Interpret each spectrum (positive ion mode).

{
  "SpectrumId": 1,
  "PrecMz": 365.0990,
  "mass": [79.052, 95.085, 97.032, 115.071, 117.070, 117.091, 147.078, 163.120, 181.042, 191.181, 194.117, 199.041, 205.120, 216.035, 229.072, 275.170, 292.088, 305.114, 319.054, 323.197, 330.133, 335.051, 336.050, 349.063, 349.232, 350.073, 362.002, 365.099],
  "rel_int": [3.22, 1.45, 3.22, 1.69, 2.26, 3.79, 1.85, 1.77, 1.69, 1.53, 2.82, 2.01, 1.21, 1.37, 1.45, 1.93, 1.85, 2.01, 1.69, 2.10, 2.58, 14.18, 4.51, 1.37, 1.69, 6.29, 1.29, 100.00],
  "assignment": ["", "C7H11+", "", "", "C9H9+", "", "C8H12NaO+", "", "", "", "", "", "", "", "C10H13O6+ loss of C9H5Na", "", "", "", "C17H12NaO5+ loss of C2H6O", "", "", "C17H12NaO6+ loss of C2H6", "", "", "", "", "", "C19H18NaO6+ (precursor)"]
}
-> C19H18NaO6+; most likely C19H18O6 as [M+Na]+. No structure assigned. Retention time: 5.3 min.
Ranked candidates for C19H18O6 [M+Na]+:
3,6,2',3'-tetramethoxyflavone, COc1ccc2oc(-c3cccc(OC)c3OC)c(OC)c(=O)c2c1, p=4%
COc1cc(O)c2c(=O)c(OC)c(-c3ccc(C)c(OC)c3)oc2c1, p=3%
3,6,8-trimethoxy-2-(4-methoxyphenyl)chromen-4-one, COc1ccc(-c2oc3c(OC)cc(OC)cc3c(=O)c2OC)cc1, p=3%
none of these, p=90%

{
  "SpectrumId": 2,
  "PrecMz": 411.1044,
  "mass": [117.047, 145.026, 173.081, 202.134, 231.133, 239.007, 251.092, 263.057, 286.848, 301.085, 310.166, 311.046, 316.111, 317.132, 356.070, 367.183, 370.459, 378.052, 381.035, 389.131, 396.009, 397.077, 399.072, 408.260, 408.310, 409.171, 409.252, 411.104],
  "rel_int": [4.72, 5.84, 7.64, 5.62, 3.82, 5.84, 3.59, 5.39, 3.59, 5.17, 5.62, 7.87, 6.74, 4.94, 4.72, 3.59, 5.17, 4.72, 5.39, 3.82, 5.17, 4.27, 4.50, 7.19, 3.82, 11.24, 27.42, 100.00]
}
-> Ion formula probably C20H20NaO8+. A better scan would help confirm this. Retention time: 5.4 min.

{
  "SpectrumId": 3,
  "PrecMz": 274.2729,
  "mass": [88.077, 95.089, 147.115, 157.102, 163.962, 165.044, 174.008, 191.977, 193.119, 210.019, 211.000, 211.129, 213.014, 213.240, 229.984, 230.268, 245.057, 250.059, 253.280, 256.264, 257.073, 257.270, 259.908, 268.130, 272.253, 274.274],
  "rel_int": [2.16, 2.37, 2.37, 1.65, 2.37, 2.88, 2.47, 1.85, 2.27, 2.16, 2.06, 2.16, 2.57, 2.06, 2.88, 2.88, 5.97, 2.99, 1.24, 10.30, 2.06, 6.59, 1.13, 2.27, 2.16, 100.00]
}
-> Ion formula probably C16H36NO2+. Retention time: 5.3 min.

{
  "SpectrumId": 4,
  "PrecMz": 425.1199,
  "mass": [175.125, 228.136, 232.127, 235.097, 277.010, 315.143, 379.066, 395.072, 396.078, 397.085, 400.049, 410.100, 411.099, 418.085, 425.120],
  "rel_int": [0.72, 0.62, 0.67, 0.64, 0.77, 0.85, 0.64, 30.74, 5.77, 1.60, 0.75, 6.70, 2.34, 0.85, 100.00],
  "assignment": ["", "", "", "", "", "", "", "C19H16NaO8+ loss of C2H6", "", "C19H18NaO8+ loss of C2H4", "", "", "", "", "C21H22NaO8+ (precursor)"]
}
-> C21H22NaO8+; most likely C21H22O8 as [M+Na]+. No structure assigned. Class: Flavonoids. A better scan would help confirm this. Retention time: 5.2 min.

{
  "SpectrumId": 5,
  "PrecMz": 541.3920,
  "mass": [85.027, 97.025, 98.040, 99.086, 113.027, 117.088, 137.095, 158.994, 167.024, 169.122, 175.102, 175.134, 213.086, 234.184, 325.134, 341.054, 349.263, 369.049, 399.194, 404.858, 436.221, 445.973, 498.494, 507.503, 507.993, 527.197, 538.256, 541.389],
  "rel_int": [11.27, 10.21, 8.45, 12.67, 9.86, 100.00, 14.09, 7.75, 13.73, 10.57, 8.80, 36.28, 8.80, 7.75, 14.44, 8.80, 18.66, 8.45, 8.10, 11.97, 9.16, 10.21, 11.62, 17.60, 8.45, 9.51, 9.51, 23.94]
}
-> The ion is C27H57O10+. A better scan would help confirm this. Much of the strong signal is not assigned to this ion. Retention time: 5.3 min.

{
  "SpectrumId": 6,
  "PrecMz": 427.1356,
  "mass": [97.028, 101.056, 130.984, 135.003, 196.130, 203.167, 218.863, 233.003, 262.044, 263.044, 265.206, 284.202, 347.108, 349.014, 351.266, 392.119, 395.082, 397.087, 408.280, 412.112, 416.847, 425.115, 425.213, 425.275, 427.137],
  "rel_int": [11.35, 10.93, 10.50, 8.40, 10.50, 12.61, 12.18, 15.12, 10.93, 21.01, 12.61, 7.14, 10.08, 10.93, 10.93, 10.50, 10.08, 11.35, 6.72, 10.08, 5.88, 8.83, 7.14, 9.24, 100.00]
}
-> Ion formula probably C21H24NaO8+. A better scan would help confirm this. Retention time: 5.1 min.

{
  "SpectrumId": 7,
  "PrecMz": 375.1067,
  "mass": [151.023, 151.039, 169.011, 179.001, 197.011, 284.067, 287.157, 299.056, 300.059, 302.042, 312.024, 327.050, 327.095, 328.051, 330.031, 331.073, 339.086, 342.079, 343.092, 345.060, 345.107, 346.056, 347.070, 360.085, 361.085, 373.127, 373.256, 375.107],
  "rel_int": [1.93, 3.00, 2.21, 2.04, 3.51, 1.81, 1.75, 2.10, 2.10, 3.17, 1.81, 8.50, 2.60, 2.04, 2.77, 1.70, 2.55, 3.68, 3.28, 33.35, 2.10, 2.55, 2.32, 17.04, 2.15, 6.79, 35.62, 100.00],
  "assignment": ["C4H7O6+", "C8H7O3+", "", "", "", "", "", "C16H11O6+ loss of C3H8O2", "", "", "", "C17H11O7+ loss of C2H8O", "", "", "", "", "C19H15O6+ loss of 2 H2O", "", "", "C17H13O8+ loss of C2H6", "", "", "", "", "", "", "", "C19H19O8+ (precursor)"]
}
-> C19H19O8+; most likely C19H18O8 as [M+H]+. No structure assigned. A better scan would help confirm this. Retention time: 5.2 min.

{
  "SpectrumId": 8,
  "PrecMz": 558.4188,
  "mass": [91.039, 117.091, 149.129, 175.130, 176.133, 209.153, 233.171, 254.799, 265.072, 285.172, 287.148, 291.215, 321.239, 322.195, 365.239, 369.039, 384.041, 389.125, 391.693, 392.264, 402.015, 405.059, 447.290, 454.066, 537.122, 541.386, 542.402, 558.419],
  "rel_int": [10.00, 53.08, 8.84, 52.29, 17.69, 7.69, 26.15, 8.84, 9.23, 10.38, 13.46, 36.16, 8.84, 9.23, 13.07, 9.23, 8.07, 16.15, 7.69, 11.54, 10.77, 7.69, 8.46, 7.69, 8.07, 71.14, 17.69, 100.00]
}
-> The ion is C27H60NO10+. A better scan would help confirm this. Retention time: 5.3 min.

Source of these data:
Organism: Citrus sinensis
Acquired on: maXis 4G
Extract: ethanol (100%)
Material: leaf
Data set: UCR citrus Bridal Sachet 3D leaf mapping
